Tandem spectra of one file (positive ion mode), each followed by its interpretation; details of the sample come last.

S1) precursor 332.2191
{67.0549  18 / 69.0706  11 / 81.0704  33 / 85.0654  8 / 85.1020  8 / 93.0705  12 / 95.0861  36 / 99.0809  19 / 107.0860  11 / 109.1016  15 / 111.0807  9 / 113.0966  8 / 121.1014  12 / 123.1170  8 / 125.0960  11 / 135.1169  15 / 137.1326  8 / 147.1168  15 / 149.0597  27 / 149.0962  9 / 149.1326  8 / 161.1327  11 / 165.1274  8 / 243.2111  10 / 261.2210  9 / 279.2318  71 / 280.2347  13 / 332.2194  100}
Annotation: Tentative composition C18H31NNaO3+. This scan alone may not settle the call. (p = 0.81). Elutes at 280 s.
Assigned peaks: 67.0549 C5H7+ | 69.0706 C5H9+ | 81.0704 C6H9+ | 85.0654 C5H9O+ | 85.1020 C6H13+ | 93.0705 C7H9+ | 95.0861 C7H11+ | 99.0809 C6H11O+ | 107.0860 C8H11+ | 109.1016 C8H13+ | 111.0807 C7H11O+ | 113.0966 C7H13O+ | 121.1014 C9H13+ | 123.1170 C9H15+ | 125.0960 C8H13O+ | 135.1169 C10H15+ | 137.1326 C10H17+ | 147.1168 C11H15+ | 149.0597 C9H9O2+ | 149.0962 C10H13O+ | 149.1326 C11H17+ | 161.1327 C12H17+ | 165.1274 C11H17O+ | 243.2111 C18H27+ (H4NNaO3 lost) | 261.2210 C18H29O+ (H2NNaO2 lost) | 279.2318 C18H31O2+ (NNaO lost) | 332.2194 C18H31NNaO3+ precursor

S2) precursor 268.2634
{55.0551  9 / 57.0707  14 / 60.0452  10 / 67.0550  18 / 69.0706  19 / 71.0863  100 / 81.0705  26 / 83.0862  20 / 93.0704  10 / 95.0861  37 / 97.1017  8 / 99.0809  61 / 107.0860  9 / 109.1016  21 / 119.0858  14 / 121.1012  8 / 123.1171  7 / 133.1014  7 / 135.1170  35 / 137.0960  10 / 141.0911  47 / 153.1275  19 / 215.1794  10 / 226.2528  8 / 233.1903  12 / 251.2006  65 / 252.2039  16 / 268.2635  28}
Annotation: Tentative composition C17H34NO+. (p = 0.85). Elutes at 282 s.
Assigned peaks: 55.0551 C4H7+ | 57.0707 C4H9+ | 60.0452 C2H6NO+ | 67.0550 C5H7+ | 69.0706 C5H9+ | 71.0863 C5H11+ | 81.0705 C6H9+ | 83.0862 C6H11+ | 93.0704 C7H9+ | 95.0861 C7H11+ | 97.1017 C7H13+ | 99.0809 C6H11O+ | 107.0860 C8H11+ | 109.1016 C8H13+ | 119.0858 C9H11+ | 121.1012 C9H13+ | 123.1171 C9H15+ | 133.1014 C10H13+ | 135.1170 C10H15+ | 137.0960 C9H13O+ | 153.1275 C10H17O+ | 226.2528 C15H32N+ (C2H2O lost) | 268.2635 C17H34NO+ precursor

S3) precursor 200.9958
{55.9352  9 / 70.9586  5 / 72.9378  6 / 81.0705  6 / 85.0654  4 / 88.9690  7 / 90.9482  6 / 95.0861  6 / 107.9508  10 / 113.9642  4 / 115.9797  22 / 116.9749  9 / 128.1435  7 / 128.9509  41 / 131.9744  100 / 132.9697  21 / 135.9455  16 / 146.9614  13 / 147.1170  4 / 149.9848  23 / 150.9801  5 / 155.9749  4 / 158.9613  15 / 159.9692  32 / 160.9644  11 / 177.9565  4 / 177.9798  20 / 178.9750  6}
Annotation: Likely inorganic or metal-containing ion. (p = 0.80). Elutes at 282 s.

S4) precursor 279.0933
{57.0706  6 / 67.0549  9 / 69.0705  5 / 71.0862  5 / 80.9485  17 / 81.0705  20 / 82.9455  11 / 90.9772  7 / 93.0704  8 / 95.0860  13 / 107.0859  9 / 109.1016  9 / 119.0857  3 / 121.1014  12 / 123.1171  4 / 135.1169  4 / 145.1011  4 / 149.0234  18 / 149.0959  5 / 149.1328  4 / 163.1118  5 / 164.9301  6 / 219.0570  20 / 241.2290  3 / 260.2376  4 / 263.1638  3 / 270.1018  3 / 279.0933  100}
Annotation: Tentative composition C18H16OP+. Elutes at 282 s.

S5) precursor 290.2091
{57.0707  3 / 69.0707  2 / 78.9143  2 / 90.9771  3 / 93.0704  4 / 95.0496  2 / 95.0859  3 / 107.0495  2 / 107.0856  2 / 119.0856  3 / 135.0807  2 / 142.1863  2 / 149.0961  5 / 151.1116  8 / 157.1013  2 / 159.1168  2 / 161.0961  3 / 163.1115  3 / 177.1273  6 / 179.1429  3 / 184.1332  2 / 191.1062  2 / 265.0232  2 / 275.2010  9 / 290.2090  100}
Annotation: Composition C16H29NNaO2+; not identified further. This ion alone may not settle the call. (p = 0.96). Elutes at 283 s.
Assigned peaks: 57.0707 C4H9+ | 69.0707 C5H9+ | 93.0704 C7H9+ | 95.0496 C6H7O+ | 95.0859 C7H11+ | 107.0495 C7H7O+ | 107.0856 C8H11+ | 119.0856 C9H11+ | 135.0807 C9H11O+ | 149.0961 C10H13O+ | 151.1116 C10H15O+ | 157.1013 C12H13+ | 159.1168 C12H15+ | 163.1115 C11H15O+ | 177.1273 C12H17O+ | 179.1429 C12H19O+ | 184.1332 C10H18NO2+ | 290.2090 C16H29NNaO2+ precursor

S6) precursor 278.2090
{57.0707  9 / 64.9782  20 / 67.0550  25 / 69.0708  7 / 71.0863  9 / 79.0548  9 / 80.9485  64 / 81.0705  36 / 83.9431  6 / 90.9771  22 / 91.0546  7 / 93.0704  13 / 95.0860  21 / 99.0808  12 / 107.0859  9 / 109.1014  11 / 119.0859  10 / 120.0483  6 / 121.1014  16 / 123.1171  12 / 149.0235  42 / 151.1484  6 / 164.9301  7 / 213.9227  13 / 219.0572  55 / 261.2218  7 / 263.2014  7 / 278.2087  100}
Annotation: Composition C15H29NNaO2+; not identified further. This ion alone may not settle the call. Elutes at 284 s.

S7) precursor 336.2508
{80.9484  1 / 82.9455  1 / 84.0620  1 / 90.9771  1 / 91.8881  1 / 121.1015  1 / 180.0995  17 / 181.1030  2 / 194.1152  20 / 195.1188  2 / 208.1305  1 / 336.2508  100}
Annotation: Tentative composition C18H35NNaO3+. This scan alone may not settle the call. (p = 0.73). Elutes at 286 s.
Possible structures for C18H35NO3 [M+Na]+ (probability): N-palmitoylglycine, CCCCCCCCCCCCCCCC(=O)NCC(=O)O: 33% | 9-(nonanoylamino)nonanoic Acid, CCCCCCCCC(=O)NCCCCCCCCC(=O)O: 4% | not listed: 63%
Assigned peaks: 180.0995 C8H15NNaO2+ | 194.1152 C9H17NNaO2+ | 208.1305 C10H19NNaO2+ | 336.2508 C18H35NNaO3+ precursor

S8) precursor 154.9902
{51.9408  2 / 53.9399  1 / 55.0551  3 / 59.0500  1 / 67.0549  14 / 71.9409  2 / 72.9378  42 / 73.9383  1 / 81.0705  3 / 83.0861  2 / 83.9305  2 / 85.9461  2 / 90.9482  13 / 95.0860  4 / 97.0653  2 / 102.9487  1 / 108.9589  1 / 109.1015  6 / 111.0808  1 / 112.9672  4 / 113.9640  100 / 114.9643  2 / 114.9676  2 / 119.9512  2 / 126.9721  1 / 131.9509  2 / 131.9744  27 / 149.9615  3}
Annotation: Likely inorganic or metal-containing ion. (p = 0.80). Elutes at 286 s.

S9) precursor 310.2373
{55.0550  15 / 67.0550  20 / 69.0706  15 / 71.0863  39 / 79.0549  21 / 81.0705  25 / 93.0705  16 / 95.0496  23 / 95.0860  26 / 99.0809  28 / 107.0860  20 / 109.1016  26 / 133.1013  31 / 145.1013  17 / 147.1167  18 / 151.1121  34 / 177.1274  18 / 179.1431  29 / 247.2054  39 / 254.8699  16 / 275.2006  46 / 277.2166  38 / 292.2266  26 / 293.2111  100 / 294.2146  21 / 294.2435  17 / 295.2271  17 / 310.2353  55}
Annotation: Mass differences fit NH3 to 293.2111, H2O to 292.2266, H2O + NH3 to 275.2006. Fragments with one fitting formula: 151.1121 C10H15O+, 147.1167 C11H15+, 133.1013 C10H13+, 109.1016 C8H13+, 107.0860 C8H11+, 99.0809 C6H11O+, 95.0860 C7H11+, 95.0496 C6H7O+, 93.0705 C7H9+, 81.0705 C6H9+, 79.0549 C6H7+. No formula scored well. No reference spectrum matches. Elutes at 287 s.

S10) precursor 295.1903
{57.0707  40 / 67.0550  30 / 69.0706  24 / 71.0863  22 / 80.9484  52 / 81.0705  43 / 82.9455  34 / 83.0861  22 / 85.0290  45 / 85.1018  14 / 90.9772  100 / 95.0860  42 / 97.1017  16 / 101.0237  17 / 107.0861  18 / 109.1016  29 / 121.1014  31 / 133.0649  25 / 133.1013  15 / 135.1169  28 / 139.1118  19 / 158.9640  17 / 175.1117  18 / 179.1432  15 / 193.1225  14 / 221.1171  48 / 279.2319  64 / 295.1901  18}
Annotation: Tentative composition C17H27O4+. (p = 0.75). Elutes at 287 s.
Assigned peaks: 57.0707 C4H9+ | 67.0550 C5H7+ | 69.0706 C5H9+ | 71.0863 C5H11+ | 81.0705 C6H9+ | 83.0861 C6H11+ | 85.0290 C4H5O2+ | 85.1018 C6H13+ | 95.0860 C7H11+ | 97.1017 C7H13+ | 101.0237 C4H5O3+ | 107.0861 C8H11+ | 109.1016 C8H13+ | 121.1014 C9H13+ | 133.0649 C9H9O+ | 133.1013 C10H13+ | 135.1169 C10H15+ | 139.1118 C9H15O+ | 175.1117 C12H15O+ | 179.1432 C12H19O+ | 193.1225 C12H17O2+ | 221.1171 C13H17O3+ (C4H10O lost) | 295.1901 C17H27O4+ precursor

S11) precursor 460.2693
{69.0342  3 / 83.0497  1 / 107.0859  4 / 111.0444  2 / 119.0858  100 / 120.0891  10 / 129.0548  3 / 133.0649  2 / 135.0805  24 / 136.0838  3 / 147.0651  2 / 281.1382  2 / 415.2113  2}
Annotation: Tentative formulas, best first: C26H38NO6+ (score 0.82, explains 75%). Under C26H38NO6+: fragment formulas: 135.0805 C9H11O+, 119.0858 C9H11+, 107.0859 C8H11+. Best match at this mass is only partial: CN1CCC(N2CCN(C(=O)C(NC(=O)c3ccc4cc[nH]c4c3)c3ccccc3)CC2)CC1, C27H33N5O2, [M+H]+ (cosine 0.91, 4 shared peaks). Elutes at 288 s.

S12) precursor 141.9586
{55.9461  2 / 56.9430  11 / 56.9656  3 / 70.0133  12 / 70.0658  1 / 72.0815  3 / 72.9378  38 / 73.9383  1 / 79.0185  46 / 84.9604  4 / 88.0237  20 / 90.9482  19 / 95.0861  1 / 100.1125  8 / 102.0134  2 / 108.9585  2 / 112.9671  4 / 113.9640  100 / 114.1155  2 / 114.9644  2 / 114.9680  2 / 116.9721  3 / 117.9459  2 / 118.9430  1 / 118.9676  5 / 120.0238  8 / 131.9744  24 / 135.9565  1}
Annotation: Likely inorganic or metal-containing ion. (p = 0.80). Elutes at 289 s.

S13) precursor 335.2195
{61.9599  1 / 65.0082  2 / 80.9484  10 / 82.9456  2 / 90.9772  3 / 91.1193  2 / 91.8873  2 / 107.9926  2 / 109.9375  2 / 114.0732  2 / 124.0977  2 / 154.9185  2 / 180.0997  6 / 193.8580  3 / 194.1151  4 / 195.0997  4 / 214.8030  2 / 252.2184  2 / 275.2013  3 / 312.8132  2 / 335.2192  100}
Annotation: Composition C18H32NaO4+; not identified further. This scan alone may not settle the call. Elutes at 290 s.

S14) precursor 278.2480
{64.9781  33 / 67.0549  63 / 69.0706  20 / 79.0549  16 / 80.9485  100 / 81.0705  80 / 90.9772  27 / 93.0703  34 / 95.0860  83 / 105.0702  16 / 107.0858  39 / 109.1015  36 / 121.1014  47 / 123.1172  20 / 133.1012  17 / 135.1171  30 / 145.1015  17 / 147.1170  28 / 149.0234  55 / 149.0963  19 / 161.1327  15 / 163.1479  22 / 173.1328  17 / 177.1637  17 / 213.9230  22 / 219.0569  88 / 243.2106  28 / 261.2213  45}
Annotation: Tentative composition C18H32NO+. (p = 0.64). Elutes at 290 s.
Assigned peaks: 67.0549 C5H7+ | 69.0706 C5H9+ | 79.0549 C6H7+ | 81.0705 C6H9+ | 93.0703 C7H9+ | 95.0860 C7H11+ | 105.0702 C8H9+ | 107.0858 C8H11+ | 109.1015 C8H13+ | 121.1014 C9H13+ | 123.1172 C9H15+ | 133.1012 C10H13+ | 135.1171 C10H15+ | 145.1015 C11H13+ | 147.1170 C11H15+ | 149.0963 C10H13O+ | 161.1327 C12H17+ | 163.1479 C12H19+ | 177.1637 C13H21+ | 243.2106 C18H27+ (H2O + NH3 lost) | 261.2213 C18H29O+ (NH3 lost)

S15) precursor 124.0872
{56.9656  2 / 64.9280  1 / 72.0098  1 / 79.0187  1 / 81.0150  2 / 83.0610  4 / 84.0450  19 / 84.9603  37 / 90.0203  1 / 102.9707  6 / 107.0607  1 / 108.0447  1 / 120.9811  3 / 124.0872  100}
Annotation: Tentative composition C6H10N3+. This scan alone may not settle the call. Elutes at 291 s.

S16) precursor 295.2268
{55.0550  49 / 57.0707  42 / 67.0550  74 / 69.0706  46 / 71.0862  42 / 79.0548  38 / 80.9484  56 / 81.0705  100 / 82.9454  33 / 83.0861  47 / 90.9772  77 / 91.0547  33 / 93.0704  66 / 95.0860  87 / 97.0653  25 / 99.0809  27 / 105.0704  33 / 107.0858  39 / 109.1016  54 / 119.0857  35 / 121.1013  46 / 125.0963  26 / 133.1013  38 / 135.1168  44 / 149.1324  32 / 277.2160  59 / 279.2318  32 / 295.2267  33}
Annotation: C18H31O3+; most likely C18H30O3 as [M+H]+. No structure assigned. (p = 0.83). Elutes at 291 s.
Assigned peaks: 55.0550 C4H7+ | 57.0707 C4H9+ | 67.0550 C5H7+ | 69.0706 C5H9+ | 71.0862 C5H11+ | 79.0548 C6H7+ | 81.0705 C6H9+ | 83.0861 C6H11+ | 91.0547 C7H7+ | 93.0704 C7H9+ | 95.0860 C7H11+ | 97.0653 C6H9O+ | 99.0809 C6H11O+ | 105.0704 C8H9+ | 107.0858 C8H11+ | 109.1016 C8H13+ | 119.0857 C9H11+ | 121.1013 C9H13+ | 125.0963 C8H13O+ | 133.1013 C10H13+ | 135.1168 C10H15+ | 149.1324 C11H17+ | 277.2160 C18H29O2+ (H2O lost) | 295.2267 C18H31O3+ precursor

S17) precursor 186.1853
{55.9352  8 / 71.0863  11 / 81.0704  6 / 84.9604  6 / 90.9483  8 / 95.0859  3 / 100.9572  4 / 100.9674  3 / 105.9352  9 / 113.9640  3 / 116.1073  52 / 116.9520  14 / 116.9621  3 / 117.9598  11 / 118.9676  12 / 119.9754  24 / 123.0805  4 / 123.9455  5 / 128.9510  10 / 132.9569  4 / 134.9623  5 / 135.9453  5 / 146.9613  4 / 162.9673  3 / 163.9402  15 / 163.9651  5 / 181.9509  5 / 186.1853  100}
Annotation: C11H24NO+; most likely C11H23NO as [M+H]+. No structure assigned. Elutes at 291 s.

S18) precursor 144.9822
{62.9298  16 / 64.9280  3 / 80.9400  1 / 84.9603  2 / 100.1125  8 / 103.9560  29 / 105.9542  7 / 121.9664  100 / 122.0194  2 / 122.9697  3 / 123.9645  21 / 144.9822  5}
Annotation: Likely inorganic or metal-containing ion. (p = 0.80). Elutes at 292 s.

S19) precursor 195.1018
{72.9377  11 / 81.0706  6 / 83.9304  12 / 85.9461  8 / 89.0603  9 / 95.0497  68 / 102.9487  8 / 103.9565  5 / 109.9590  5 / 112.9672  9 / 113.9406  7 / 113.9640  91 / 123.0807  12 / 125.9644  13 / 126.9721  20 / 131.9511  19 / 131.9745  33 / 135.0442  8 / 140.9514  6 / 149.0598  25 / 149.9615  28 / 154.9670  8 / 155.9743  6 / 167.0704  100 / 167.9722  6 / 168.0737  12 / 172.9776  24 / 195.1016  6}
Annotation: C11H15O3+; most likely C11H14O3 as [M+H]+. No structure assigned. Much of the strong signal is not assigned to this ion. Elutes at 293 s.

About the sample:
Source: Homo sapiens
MS platform: Q Exactive
Study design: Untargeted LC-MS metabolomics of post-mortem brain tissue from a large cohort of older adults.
Material: brain tissue
Dataset: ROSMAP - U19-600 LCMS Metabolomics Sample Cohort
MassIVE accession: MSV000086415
